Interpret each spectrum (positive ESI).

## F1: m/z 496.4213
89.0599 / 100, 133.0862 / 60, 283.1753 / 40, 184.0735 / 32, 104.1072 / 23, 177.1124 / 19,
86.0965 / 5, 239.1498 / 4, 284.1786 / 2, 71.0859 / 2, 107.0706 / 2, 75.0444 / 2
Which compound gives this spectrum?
By mass alone: 133.0862 C6H13O3+, 104.1072 C5H14NO+, 89.0599 C4H9O2+. Possible markers: 133.0862 (polyethylene glycol unit), 104.1072 (choline), 89.0599 (polyethylene glycol unit). Retention time: 466 s.

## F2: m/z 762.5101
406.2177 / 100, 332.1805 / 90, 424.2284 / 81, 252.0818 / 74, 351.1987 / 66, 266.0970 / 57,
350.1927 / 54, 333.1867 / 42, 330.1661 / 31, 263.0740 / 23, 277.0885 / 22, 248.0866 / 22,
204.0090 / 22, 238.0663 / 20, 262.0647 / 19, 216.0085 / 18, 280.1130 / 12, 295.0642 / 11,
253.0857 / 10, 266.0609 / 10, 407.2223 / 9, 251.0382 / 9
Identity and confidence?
Not annotated. Retention time: 469 s.

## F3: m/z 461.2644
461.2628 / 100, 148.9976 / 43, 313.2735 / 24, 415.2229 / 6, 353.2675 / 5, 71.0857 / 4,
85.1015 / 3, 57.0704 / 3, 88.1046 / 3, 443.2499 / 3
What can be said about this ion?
Tentatively CCCCCCCCCCCCCCCC(=O)OCC(O)COP(=O)(O)OCC or a related isomer (C21H43O7P, [M+Na]+). Class: Glycerophospholipids. Retention time: 462 s.
Ranked candidates for C21H43O7P [M+Na]+: CCCCCCCCCCCCCCCC(=O)OCC(O)COP(=O)(O)OCC (54%) | CCCCCCCCCCCCCCCC(=O)OCC(O)COP(=O)(OC)OC (24%) | not listed (22%)
Peak assignments: 57.0704: C4H9+ | 71.0857: C5H11+ | 85.1015: C6H13+ | 148.9976: C2H7NaO4P+ | 313.2735: C19H37O3+ | 415.2229: C19H37NaO6P+ | 461.2628: C21H43NaO7P+ precursor

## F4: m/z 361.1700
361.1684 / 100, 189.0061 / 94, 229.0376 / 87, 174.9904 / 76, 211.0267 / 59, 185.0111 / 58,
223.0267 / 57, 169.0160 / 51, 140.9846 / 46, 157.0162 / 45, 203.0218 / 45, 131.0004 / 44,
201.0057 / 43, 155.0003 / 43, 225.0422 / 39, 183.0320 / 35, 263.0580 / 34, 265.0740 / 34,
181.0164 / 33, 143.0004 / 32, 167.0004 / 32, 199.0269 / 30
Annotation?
Probably not a sample metabolite as such: nickel adduct ion, NiC17H35O2S+. Retention time: 469 s.

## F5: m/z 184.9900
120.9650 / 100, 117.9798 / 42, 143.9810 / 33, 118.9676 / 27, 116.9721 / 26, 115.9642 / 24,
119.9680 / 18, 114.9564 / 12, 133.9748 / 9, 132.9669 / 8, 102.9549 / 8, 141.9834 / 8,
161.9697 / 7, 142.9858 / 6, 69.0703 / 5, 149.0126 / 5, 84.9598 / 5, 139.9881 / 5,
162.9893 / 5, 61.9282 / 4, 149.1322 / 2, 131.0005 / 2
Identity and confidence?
Reads as inorganic or metal-containing ion. Retention time: 463 s.

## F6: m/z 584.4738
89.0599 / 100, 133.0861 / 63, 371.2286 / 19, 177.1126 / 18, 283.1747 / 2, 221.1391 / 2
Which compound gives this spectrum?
Tentatively CCCCCCCCCCCCCCOCCOCCOCCOCCOCCOCCOCCOCCO or a related isomer (C30H62O9, [M+NH4]+). Class: Organooxygen compounds. Retention time: 462 s.
Ranked candidates for C30H62O9 [M+NH4]+: CCCCCCCCCCCCCCOCCOCCOCCOCCOCCOCCOCCOCCO (60%) | not listed (40%)
Peak assignments: 89.0599: C4H9O2+ | 133.0861: C6H13O3+ | 177.1126: C8H17O4+ | 371.2286: C16H35O9+

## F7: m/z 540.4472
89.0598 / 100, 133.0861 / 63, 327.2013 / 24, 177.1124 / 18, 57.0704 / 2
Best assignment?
Tentatively CCCCCCCCCCCCCCOCCOCCOCCOCCOCCOCCOCCO or a related isomer (C28H58O8, [M+NH4]+). Class: Organooxygen compounds. Retention time: 465 s.
Ranked candidates for C28H58O8 [M+NH4]+: CCCCCCCCCCCCCCOCCOCCOCCOCCOCCOCCOCCO (60%) | not listed (40%)
Peak assignments: 327.2013: C14H31O8+

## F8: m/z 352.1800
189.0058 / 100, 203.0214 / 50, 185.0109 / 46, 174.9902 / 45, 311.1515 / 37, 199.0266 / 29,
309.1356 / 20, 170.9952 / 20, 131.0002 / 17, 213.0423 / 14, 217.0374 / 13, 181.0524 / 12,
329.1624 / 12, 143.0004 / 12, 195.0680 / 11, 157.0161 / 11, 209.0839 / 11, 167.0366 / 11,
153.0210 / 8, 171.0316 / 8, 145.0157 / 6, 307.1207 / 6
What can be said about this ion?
Reads as metal adduct ion. Retention time: 461 s.

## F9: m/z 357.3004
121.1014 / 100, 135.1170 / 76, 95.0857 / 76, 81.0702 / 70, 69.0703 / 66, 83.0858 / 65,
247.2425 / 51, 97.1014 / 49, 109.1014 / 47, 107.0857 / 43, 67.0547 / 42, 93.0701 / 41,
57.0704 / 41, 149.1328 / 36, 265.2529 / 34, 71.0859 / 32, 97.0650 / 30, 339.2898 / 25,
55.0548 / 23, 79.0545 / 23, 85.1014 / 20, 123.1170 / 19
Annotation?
A weak lead: MG 18:1, C21H40O4, [M+H]+. Retention time: 468 s.
Peak assignments: 55.0548: C4H7+ | 57.0704: C4H9+ | 67.0547: C5H7+ | 69.0703: C5H9+ | 71.0859: C5H11+ | 79.0545: C6H7+ | 81.0702: C6H9+ | 83.0858: C6H11+ | 85.1014: C6H13+ | 93.0701: C7H9+ | 95.0857: C7H11+ | 97.0650: C6H9O+ | 97.1014: C7H13+ | 107.0857: C8H11+ | 109.1014: C8H13+ | 121.1014: C9H13+ | 123.1170: C9H15+ | 135.1170: C10H15+ | 149.1328: C11H17+ | 247.2425: C18H31+ | 265.2529: C18H33O+ | 339.2898: C21H39O3+

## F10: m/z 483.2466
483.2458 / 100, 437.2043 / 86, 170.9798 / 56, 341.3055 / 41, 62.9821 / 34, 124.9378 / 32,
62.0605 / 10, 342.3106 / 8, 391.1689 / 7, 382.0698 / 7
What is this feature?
Losses from the precursor: C2H6O to 437.2043. By mass alone: 62.0605 C2H8NO+. Retention time: 462 s.

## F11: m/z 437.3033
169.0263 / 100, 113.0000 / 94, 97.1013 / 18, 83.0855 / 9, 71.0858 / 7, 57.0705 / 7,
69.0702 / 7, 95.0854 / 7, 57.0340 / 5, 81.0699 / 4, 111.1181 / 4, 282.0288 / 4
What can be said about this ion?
C22H46O6P+; most likely C22H45O6P as [M+H]+. No structure assigned. Retention time: 464 s.
Ranked candidates for C22H45O6P [M+H]+: CCCCCCCCC=CCCCCCCCCOCC(O)COP(=O)(O)OC (in silico) (14%) | CCCCCCCCCCCCCCCCCC1OCC(COP(=O)(O)OC)O1 (in silico) (3%) | not listed (83%)
Peak assignments: 57.0340: C3H5O+ | 57.0705: C4H9+ | 69.0702: C5H9+ | 71.0858: C5H11+ | 81.0699: C6H9+ | 83.0855: C6H11+ | 95.0854: C7H11+ | 97.1013: C7H13+ | 113.0000: CH6O4P+ | 169.0263: C4H10O5P+

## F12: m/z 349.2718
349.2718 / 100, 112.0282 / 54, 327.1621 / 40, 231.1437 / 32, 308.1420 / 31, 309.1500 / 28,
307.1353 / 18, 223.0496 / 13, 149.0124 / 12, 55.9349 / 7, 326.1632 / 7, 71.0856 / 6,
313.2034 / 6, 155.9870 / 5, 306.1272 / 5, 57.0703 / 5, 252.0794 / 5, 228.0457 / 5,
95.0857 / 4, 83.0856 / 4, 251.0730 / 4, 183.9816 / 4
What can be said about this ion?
By mass alone: 95.0857 C7H11+, 83.0856 C6H11+, 71.0856 C5H11+, 57.0703 C4H9+. Retention time: 462 s.

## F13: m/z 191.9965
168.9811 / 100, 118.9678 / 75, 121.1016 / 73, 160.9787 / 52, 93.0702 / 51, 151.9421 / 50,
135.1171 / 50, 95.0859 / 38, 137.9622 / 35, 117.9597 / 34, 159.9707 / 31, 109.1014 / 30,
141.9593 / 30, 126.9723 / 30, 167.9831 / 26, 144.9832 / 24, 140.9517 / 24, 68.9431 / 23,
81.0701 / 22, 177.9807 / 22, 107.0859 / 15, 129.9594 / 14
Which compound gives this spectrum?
Reads as inorganic or metal-containing ion. Retention time: 467 s.

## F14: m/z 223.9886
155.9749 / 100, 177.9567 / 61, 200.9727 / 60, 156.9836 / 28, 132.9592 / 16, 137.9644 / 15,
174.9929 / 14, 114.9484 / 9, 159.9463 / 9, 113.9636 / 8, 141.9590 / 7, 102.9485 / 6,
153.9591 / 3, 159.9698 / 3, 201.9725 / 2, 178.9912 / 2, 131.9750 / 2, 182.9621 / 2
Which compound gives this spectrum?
Reads as inorganic or metal-containing ion. Retention time: 463 s.

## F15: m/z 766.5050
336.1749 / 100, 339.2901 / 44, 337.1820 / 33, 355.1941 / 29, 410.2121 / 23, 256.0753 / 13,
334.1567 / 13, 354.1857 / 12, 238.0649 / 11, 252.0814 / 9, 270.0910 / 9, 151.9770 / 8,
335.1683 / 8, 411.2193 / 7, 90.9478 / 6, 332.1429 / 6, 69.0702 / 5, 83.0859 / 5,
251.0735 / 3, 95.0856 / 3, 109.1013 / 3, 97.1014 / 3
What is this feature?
By mass alone: 83.0859 C6H11+, 69.0702 C5H9+. Retention time: 468 s.

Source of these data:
Organism or sample type: Mus musculus
Acquired on: Q Exactive
Study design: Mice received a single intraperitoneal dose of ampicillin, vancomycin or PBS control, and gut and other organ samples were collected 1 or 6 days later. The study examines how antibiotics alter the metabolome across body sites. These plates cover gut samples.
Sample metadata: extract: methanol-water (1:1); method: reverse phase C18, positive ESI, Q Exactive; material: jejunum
Data set: ABX 3D Mouse Plates 1-16
Repository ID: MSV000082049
